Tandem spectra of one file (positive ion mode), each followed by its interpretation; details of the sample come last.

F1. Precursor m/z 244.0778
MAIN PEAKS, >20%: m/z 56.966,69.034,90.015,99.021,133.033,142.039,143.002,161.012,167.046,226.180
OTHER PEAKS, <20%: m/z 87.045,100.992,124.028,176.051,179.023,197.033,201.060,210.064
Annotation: Fragments with one fitting formula: 87.045 C4H7O2+, 69.034 C4H5O+. It comes off at 265 s.

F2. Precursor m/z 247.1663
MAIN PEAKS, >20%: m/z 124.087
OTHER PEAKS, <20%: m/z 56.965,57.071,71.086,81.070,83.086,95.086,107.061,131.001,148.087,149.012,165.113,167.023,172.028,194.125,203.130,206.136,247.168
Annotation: Tentative composition C12H19N6+. Estimated probability 0.86. It comes off at 468 s.
Peak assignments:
- m/z 57.071 C4H9+
- m/z 71.086 C5H11+
- m/z 95.086 C7H11+
- m/z 124.087 C6H10N3+
- m/z 148.087 C8H10N3+ loss of C4H9N3
- m/z 247.168 C12H19N6+ precursor

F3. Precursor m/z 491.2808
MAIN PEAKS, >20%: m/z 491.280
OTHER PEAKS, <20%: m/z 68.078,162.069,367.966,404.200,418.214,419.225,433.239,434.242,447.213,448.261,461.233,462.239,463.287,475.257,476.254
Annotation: Tentative composition C32H35N4O+. Estimated probability 0.72. It comes off at 572 s.
Candidates, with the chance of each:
- CCN(CC)c1ccc2c(-c3ccnc(-c4cc(C)ccn4)c3)c3ccc(=[N+](CC)CC)cc-3oc2c1 as [M]+: 30%
- C=Cc1c(C)c2cc3nc(c(C)c4nc(cc5[nH]c(cc1[nH]2)c(C)c5CC)C(C)=C4)C(CCC=O)=C3C as [M+H]+: 4%
- not listed: 66%
Peak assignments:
- m/z 404.200 C29H26NO+ loss of C3H9N3
- m/z 418.214 C28H26N4+•
- m/z 419.225 C28H27N4+ loss of C4H8O
- m/z 433.239 C29H29N4+ loss of C3H6O
- m/z 448.261 C30H32N4+•
- m/z 461.233 C30H29N4O+ loss of C2H6
- m/z 462.239 C30H30N4O+•
- m/z 463.287 C31H35N4+ loss of CO
- m/z 491.280 C32H35N4O+ precursor

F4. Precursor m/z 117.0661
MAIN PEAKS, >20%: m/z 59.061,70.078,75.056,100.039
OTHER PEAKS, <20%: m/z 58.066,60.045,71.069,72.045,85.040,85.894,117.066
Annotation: C4H9N2O2+; most likely C4H8N2O2 as [M+H]+. No structure assigned. Estimated probability 0.90. It comes off at 581 s.
Candidates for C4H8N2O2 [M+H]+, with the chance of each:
- N-[(Z)-methoxyiminomethyl]acetamide, CON=CNC(C)=O: 8%
- CC(=O)NNC(C)=O: 7%
- methyl N'-acetylcarbamimidate, COC(N)=NC(C)=O: 5%
- not listed: 80%
Peak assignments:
- m/z 58.066 C3H8N+ loss of CHNO2
- m/z 59.061 C2H7N2+ loss of C2H2O2
- m/z 60.045 C2H6NO+ loss of C2H3NO
- m/z 72.045 C3H6NO+ loss of CH3NO
- m/z 75.056 C2H7N2O+ loss of C2H2O
- m/z 85.040 C3H5N2O+ loss of CH4O
- m/z 100.039 C4H6NO2+ loss of NH3
- m/z 117.066 C4H9N2O2+ precursor

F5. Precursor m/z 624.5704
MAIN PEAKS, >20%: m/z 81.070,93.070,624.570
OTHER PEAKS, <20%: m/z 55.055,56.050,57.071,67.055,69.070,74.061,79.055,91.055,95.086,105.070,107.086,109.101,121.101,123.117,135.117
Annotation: Tentative composition C42H74NO2+. Estimated probability 0.63. It comes off at 617 s.
Peak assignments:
- m/z 55.055 C4H7+
- m/z 56.050 C3H6N+
- m/z 57.071 C4H9+
- m/z 67.055 C5H7+
- m/z 69.070 C5H9+
- m/z 74.061 C3H8NO+
- m/z 79.055 C6H7+
- m/z 81.070 C6H9+
- m/z 91.055 C7H7+
- m/z 93.070 C7H9+
- m/z 95.086 C7H11+
- m/z 105.070 C8H9+
- m/z 107.086 C8H11+
- m/z 109.101 C8H13+
- m/z 121.101 C9H13+
- m/z 123.117 C9H15+
- m/z 135.117 C10H15+
- m/z 624.570 C42H74NO2+ precursor

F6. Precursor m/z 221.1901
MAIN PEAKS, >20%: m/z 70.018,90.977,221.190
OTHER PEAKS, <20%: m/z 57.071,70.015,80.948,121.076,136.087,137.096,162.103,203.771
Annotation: Fragments with one fitting formula: 57.071 C4H9+. It comes off at 727 s.

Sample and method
MS platform: Q Exactive Plus
Run details: extract: methanol/dichloromethane/ethyl acetate/acetonitrile 1:1:1:1; material: backyard soil; state: CA; setting: city: Ladera Ranch; method: C18 reverse phase, positive mode, Q Exactive Plus
Project: Universtiy of Oklahoma USA soils 2019
Accession: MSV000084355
